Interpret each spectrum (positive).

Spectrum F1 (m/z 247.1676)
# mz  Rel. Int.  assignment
124.0876  100  C6H10N3+
148.0869  38  C8H10N3+ loss of C4H9N3
165.1128  13  C8H13N4+ loss of C4H6N2
107.0611  8  C6H7N2+
125.0891  7
189.1157  4
149.0881  3
206.1405  2
Best ion formula, uncertain: C12H19N6+. Observed at 14.2 min.

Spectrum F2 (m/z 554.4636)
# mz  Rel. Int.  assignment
133.0856  100
311.2930  47
327.1992  43  C14H31O8+
177.1120  43
199.1318  35  C11H19O3+
537.4314  23  C29H61O8+ loss of NH3
312.2993  23
299.2957  18  C19H39O2+
239.1473  17  C10H23O6+
211.2424  15  C15H31+
221.1368  13
538.4359  11
283.1769  9  C12H27O7+
200.1387  9
117.0900  9  C6H13O2+
134.0908  8
169.1957  8  C12H25+
328.2064  8
344.3277  8
255.2772  7
155.1806  7  C11H23+
141.1660  6
493.4078  6  C27H57O7+ loss of C2H7NO
178.1132  5
265.1634  5  C12H25O6+
Tentatively CCCCCCCCCCCCCCCOCCOCCOCCOCCOCCOCCOCCO or a related isomer (C29H60O8, [M+NH4]+). Observed at 10.1 min.
Structure candidates for C29H60O8 [M+NH4]+, most likely first: 0.52 CCCCCCCCCCCCCCCOCCOCCOCCOCCOCCOCCOCCO; 0.48 none of these

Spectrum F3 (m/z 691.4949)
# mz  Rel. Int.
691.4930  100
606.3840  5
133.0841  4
Best ion formula, uncertain: C35H72NaO11+. This ion alone may not settle the call. Observed at 10.0 min.

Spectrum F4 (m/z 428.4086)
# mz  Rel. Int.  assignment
339.3250  100  C22H43O2+ loss of C4H11NO
340.3262  21
428.4076  17  C26H54NO3+ precursor
315.1208  9
311.2995  4
Ion C26H54NO3+, likely [M]+ of C26H54NO3; structure open. Observed at 9.9 min.
Structure candidates for C26H54NO3 [M]+, most likely first: 0.17 CCCCCCCCCCCCCCCCCCCC(=O)OCC[N+](C)(C)CCO (in silico); 0.83 none of these

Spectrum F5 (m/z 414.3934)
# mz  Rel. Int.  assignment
325.3102  100  C21H41O2+ loss of C4H11NO
326.3139  21
310.3112  10  C20H40NO+
414.3913  8  C25H52NO3+ precursor
311.3143  5
130.0801  3
Ion C25H52NO3+, likely [M]+ of C25H52NO3; structure open. Observed at 9.5 min.
Structure candidates for C25H52NO3 [M]+, most likely first: 0.11 CCCCCCCCCCCCCCCCCC(=O)OCCC[N+](C)(C)CCO (in silico); 0.89 none of these

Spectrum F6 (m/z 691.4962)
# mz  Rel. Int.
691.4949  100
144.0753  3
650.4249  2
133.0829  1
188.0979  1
Best ion formula, uncertain: C35H72NaO11+. A better scan would help confirm this. Observed at 9.9 min.

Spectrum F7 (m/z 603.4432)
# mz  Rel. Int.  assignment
603.4433  100  C31H64NaO9+ precursor
133.0872  7
144.0759  4
177.1117  3
188.1004  3
166.0890  2
221.1367  2
155.0990  2
377.2182  2  C16H34NaO8+
569.3132  2
134.0871  2
333.1907  2  C14H30NaO7+
457.3125  2  C23H46NaO7+
124.0818  2
485.3405  2  C25H50NaO7+
Ion C31H64NaO9+, likely [M+Na]+ of C31H64O9; structure open. Observed at 10.0 min.
Structure candidates for C31H64O9 [M+Na]+, most likely first: 0.28 CCCCCCCCCCCCCCCOCCOCCOCCOCCOCCOCCOCCOCCO; 0.16 CCCCCCCCCCCCCOCCOCCOCCOCCOCCOCCOCCOCCOCC; 0.04 CCCCCCCCCCCCOCC(C)OCC(C)OCC(C)OCCOCCOCCOCCOCCO; 0.52 none of these

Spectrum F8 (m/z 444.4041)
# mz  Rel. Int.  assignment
311.2945  100  C20H39O2+
312.2977  23
444.4053  10  C26H54NO4+ precursor
313.2970  7
126.0243  3
325.3046  3
Best ion formula, uncertain: C26H54NO4+. Observed at 9.4 min.
Structure candidates for C26H54NO4 [M]+, most likely first: 0.11 CCCCCCCCCCCCCCCCCC(=O)OCC[N+](C)(C)CCOCCO (in silico); 0.89 none of these

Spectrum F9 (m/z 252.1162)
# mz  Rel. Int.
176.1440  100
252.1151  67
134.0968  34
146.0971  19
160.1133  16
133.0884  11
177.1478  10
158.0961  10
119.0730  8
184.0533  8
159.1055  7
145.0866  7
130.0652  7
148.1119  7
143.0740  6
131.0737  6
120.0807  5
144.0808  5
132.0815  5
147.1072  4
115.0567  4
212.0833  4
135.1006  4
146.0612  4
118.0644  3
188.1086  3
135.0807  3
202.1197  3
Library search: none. Candidate ion formulas, none certain: C12H18N3OS+ 0.42. Observed at 14.2 min.

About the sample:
Source given for the study: Homo sapiens
Mass spectrometer: maXis
Material: child mattress dust
Health: no asthma
Project: Mattress Dust
Keywords: asthma
Accession: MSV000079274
